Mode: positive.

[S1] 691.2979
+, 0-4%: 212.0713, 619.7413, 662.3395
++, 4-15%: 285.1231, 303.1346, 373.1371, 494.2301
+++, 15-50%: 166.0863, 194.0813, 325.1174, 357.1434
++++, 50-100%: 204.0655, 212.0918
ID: Ranked ion formulas (unconfirmed): C37H47N4O5S2+ 0.21. It comes off at 5.5 min.

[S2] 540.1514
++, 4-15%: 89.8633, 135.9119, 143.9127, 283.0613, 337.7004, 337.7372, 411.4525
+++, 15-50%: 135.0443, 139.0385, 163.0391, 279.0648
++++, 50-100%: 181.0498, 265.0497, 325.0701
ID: Ranked ion formulas (unconfirmed): C27H26NO11+ 0.48. It comes off at 5.7 min.

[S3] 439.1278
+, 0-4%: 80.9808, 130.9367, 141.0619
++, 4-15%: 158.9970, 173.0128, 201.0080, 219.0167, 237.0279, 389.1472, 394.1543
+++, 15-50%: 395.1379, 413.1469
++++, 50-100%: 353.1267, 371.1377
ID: Neutral losses: CO2 to 395.1379, C3H2O3 to 353.1267. It comes off at 5.9 min.

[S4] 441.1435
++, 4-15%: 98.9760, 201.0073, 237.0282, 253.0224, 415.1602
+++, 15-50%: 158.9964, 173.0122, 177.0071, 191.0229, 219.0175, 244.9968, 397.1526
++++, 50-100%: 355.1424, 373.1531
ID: Neutral losses: CO2 to 397.1526, C3H2O3 to 355.1424. It comes off at 6.0 min.

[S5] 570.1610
++, 4-15%: 135.0444 [C8H7O2+], 181.0492 [C9H9O4+], 249.0579, 265.0856 [C17H13O3+], 337.0695, 346.9991, 389.3145, 503.1005
+++, 15-50%: 139.0392 [C7H7O3+], 293.0801, 305.0438, 309.0752 [C18H13O5+]
++++, 50-100%: 279.0655 [C17H11O4+], 323.0552 [C18H11O6+]
ID: Likely formula C28H24O12 ([M+NH4]+, ion C28H28NO12+). It comes off at 6.1 min.
Structure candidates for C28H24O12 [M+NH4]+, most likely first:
Monomethyl lithospermate, COC(=O)C1c2c(C=CC(=O)OC(Cc3ccc(O)c(O)c3)C(=O)O)ccc(O)c2OC1c1ccc(O)c(O)c1: 14%
COC(=O)C1Oc2c(C=CC(=O)OC(Cc3ccc(O)c(O)c3)C(=O)O)ccc(O)c2C1c1ccc(O)c(O)c1: 9%
COC(=O)C(Cc1ccc(O)c(O)c1)OC(=O)C=Cc1ccc(O)c2c1C(C(=O)O)C(c1ccc(O)c(O)c1)O2: 5%
other: 72%

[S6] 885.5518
++, 4-15%: 579.2606 [C34H35N4O5+], 857.5561 [C54H73N4O5+ (loss of CO)], 885.5502 [C55H73N4O6+ (precursor)]
+++, 15-50%: 606.2466 [C35H34N4O6+•]
++++, 50-100%: 547.2338 [C33H31N4O4+], 607.2547 [C35H35N4O6+]
ID: [M+H]+ of C55H72N4O6; a weak lead is Pheophytin-b, C=Cc1c(C)c2cc3nc(c4c5[nH]c(cc6nc(cc1[nH]2)C(C=O)=C6CC)c(C)c5C(=O)C4C(=O)OC)C(CCC(=O)OCC=C(C)CCCC(C)CCCC(C)CCCC(C)C)C3C or something close to it. It comes off at 7.4 min.
Structure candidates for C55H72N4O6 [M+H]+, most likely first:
Pheophytin-b, C=Cc1c(C)c2cc3nc(c4c5[nH]c(cc6nc(cc1[nH]2)C(C=O)=C6CC)c(C)c5C(=O)C4C(=O)OC)C(CCC(=O)OCC=C(C)CCCC(C)CCCC(C)CCCC(C)C)C3C: 67%
other: 33%

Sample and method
Organism listed for the study: Viridiplantae
Instrument: Orbitrap Fusion
Study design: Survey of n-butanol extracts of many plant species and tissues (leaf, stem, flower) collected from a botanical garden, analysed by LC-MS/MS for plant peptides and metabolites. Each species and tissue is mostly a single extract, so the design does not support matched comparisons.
Material: leaf
Setting: botanical garden, adult live plants
Title: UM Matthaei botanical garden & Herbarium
Tags: Plant peptides
